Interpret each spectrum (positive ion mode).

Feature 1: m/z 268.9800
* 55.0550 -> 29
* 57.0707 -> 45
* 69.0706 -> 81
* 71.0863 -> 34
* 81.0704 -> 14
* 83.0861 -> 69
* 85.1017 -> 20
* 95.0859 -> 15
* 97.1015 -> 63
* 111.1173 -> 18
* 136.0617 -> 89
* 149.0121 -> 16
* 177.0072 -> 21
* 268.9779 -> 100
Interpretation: Formula: undetermined. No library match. RT 1.9 min.

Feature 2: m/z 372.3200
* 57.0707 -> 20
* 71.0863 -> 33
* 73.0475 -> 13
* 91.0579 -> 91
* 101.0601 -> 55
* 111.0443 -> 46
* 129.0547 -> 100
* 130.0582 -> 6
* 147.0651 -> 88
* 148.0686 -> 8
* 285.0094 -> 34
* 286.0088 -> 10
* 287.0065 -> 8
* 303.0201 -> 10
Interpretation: Low-mass fragments fit 129.0547 C6H9O3+, 111.0443 C6H7O2+, 101.0601 C5H9O2+, 71.0863 C5H11+. Formula: undetermined. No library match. RT 2.0 min.

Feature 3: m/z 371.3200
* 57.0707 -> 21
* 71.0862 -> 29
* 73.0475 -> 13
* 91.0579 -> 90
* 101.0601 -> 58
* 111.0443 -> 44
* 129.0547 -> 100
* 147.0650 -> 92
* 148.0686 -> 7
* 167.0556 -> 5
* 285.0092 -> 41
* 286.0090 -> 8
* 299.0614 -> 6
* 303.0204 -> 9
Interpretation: Low-mass fragments fit 129.0547 C6H9O3+, 111.0443 C6H7O2+, 101.0601 C5H9O2+, 71.0862 C5H11+. Formula: undetermined. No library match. RT 2.1 min.

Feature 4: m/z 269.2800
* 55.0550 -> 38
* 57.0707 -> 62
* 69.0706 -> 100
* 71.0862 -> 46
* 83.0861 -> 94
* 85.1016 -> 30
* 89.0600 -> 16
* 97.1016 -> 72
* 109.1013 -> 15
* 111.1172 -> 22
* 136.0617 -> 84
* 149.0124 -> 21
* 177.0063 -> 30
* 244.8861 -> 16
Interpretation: Low-mass fragments fit 69.0706 C5H9+, 55.0550 C4H7+. Formula: undetermined. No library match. RT 2.1 min.

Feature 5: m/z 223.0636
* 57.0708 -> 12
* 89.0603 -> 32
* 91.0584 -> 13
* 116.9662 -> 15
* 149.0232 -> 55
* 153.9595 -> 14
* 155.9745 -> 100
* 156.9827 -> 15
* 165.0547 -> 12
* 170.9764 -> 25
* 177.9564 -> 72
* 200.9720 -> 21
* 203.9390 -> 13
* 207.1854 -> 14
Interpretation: Low-mass fragments fit 89.0603 C4H9O2+. Formula: undetermined. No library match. RT 2.1 min.

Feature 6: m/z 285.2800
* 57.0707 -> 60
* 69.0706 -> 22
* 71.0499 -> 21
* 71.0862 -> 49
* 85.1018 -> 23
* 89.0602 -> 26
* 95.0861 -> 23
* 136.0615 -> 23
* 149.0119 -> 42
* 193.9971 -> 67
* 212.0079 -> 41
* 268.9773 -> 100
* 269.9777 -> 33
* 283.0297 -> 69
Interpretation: Tentative composition C18H37O2+. RT 2.2 min.

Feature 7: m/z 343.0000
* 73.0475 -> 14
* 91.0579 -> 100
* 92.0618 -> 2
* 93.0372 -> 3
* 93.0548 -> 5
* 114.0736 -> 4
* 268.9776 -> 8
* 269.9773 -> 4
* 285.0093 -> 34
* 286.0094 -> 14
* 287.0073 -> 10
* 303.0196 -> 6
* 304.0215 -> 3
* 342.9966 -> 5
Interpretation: Reads as metal adduct ion. Confidence 0.95. RT 2.2 min.

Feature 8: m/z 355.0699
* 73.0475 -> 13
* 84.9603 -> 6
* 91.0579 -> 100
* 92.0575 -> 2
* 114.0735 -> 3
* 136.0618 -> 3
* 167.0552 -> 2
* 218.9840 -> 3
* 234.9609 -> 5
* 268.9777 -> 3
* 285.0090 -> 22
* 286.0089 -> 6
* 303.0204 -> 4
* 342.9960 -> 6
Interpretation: Reads as siloxane background ion. Confidence 0.95. RT 2.3 min.

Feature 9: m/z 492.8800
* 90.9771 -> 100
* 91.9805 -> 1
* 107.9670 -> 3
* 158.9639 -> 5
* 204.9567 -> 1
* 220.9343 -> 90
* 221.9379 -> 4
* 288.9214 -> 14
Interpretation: Reads as inorganic or metal-containing ion. Confidence 0.80. RT 2.5 min.

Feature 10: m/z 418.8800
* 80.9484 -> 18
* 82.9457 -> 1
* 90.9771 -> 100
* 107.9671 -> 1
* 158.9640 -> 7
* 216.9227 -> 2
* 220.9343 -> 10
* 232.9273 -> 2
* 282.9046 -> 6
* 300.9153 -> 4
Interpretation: Reads as inorganic or metal-containing ion. Confidence 0.80. RT 2.5 min.

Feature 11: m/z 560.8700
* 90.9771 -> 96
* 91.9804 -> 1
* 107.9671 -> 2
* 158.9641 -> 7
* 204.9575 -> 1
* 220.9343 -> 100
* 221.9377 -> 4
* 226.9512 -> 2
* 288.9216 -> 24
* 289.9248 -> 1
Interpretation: Reads as inorganic or metal-containing ion. Confidence 0.80. RT 2.5 min.

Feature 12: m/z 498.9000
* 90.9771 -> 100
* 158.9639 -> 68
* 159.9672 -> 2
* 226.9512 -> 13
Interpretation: Probably not a sample metabolite as such: salt cluster ion, C7H3O10F6Na6+. Confidence 0.96. RT 2.5 min.

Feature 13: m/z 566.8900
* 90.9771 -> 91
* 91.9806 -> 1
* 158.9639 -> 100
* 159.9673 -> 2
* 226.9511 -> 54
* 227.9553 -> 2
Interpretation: Reads as inorganic or metal-containing ion. Confidence 0.80. RT 2.5 min.

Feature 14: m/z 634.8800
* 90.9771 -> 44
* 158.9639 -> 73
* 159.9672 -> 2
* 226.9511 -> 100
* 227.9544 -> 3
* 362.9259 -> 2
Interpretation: Reads as inorganic or metal-containing ion. Confidence 0.80. RT 2.5 min.

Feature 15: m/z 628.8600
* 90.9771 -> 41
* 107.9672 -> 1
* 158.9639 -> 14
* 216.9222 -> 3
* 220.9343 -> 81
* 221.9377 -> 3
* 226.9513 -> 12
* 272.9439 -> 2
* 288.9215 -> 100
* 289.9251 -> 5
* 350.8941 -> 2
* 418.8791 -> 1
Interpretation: Reads as inorganic or metal-containing ion. Confidence 0.80. RT 2.5 min.

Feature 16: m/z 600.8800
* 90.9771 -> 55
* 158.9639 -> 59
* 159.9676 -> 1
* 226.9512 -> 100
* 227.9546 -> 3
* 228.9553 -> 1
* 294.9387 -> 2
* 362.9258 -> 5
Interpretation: Reads as inorganic or metal-containing ion. Confidence 0.80. RT 2.5 min.

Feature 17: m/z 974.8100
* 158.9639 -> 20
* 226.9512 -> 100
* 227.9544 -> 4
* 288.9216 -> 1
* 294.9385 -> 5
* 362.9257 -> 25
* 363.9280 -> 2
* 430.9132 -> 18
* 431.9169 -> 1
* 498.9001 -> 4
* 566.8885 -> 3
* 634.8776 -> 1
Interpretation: Probably not a sample metabolite as such: salt cluster ion, C14H10O24F6Na13+. Confidence 0.88. RT 2.5 min.

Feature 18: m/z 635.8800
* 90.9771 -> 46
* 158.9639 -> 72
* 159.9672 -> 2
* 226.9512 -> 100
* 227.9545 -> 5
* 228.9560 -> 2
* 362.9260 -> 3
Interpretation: Reads as inorganic or metal-containing ion. Confidence 0.80. RT 2.6 min.

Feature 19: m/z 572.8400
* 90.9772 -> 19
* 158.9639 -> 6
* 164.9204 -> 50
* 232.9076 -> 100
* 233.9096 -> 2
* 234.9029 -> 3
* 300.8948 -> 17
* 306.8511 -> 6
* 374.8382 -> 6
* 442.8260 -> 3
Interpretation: Reads as inorganic or metal-containing ion. Confidence 0.80. RT 2.6 min.

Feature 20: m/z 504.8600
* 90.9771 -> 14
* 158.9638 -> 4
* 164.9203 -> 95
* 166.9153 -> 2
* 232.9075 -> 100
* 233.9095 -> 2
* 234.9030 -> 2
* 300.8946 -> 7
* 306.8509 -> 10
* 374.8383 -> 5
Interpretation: Reads as inorganic or metal-containing ion. Confidence 0.80. RT 2.6 min.

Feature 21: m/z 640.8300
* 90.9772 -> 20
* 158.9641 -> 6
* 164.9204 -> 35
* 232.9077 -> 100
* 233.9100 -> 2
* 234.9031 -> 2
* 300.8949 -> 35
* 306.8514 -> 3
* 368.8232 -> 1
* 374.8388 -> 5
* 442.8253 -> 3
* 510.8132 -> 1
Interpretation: Reads as inorganic or metal-containing ion. Confidence 0.80. RT 2.6 min.

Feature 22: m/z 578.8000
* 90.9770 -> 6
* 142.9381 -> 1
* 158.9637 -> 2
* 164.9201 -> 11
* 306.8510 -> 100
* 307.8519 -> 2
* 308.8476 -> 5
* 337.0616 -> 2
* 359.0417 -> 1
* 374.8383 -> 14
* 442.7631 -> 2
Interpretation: Reads as inorganic or metal-containing ion. Confidence 0.80. RT 2.7 min.

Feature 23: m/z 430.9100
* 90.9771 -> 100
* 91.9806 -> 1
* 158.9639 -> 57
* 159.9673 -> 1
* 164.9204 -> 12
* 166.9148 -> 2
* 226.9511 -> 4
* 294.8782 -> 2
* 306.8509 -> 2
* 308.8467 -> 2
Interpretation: Reads as inorganic or metal-containing ion. Confidence 0.80. RT 2.7 min.

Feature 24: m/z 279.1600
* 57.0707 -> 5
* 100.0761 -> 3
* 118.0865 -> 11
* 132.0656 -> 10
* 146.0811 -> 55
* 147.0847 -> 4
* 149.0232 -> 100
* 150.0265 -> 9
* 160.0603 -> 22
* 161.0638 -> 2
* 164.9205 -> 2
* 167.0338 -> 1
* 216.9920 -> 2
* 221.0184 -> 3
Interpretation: Low-mass fragments fit 118.0865 C5H12NO2+. Formula: undetermined. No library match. RT 3.4 min.

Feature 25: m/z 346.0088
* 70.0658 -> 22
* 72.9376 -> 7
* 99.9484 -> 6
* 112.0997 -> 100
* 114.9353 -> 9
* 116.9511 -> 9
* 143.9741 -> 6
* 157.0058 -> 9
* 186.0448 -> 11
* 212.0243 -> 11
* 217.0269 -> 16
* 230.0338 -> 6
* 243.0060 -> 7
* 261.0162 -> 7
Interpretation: Probably not a sample metabolite as such: iron adduct ion, FeC10H14N2O8+. A better scan would help confirm this. Confidence 0.82. RT 3.6 min.

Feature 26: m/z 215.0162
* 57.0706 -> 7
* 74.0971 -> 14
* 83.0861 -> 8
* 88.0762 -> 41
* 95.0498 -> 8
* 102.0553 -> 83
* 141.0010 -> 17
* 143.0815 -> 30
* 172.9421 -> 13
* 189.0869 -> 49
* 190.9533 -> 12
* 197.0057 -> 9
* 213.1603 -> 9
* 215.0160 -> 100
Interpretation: Composition C6H8NaO7+; not identified further. This ion alone may not settle the call. Much of the strong signal is not assigned to this ion. RT 3.7 min.

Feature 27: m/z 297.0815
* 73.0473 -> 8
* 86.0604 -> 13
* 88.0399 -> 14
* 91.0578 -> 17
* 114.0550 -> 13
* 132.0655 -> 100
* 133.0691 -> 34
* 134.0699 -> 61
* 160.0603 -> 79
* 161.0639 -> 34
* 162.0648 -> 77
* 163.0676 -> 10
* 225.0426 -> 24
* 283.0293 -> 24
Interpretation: Low-mass fragments fit 132.0655 C5H10NO3+, 114.0550 C5H8NO2+, 88.0399 C3H6NO2+, 86.0604 C4H8NO+. Formula: undetermined. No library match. RT 3.7 min.

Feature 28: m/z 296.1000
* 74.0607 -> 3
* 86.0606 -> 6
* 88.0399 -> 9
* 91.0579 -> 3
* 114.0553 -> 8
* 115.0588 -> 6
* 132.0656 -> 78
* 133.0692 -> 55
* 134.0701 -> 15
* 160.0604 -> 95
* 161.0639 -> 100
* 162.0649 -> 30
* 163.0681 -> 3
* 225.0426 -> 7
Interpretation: Low-mass fragments fit 132.0656 C5H10NO3+, 114.0553 C5H8NO2+, 88.0399 C3H6NO2+, 86.0606 C4H8NO+. Formula: undetermined. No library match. RT 3.7 min.

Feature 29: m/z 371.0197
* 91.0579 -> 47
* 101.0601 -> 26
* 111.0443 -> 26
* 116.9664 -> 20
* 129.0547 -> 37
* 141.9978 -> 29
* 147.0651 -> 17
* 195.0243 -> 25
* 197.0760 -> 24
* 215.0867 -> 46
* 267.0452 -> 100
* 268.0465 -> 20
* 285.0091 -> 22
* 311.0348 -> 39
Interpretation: Low-mass fragments fit 129.0547 C6H9O3+, 111.0443 C6H7O2+, 101.0601 C5H9O2+. Formula: undetermined. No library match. RT 4.4 min.

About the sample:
Species: Theonella swinhoei
MS platform: Q Exactive
Preparation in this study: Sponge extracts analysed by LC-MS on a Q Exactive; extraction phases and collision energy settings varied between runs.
Dataset: Theonella swinhoei (white chemotype)
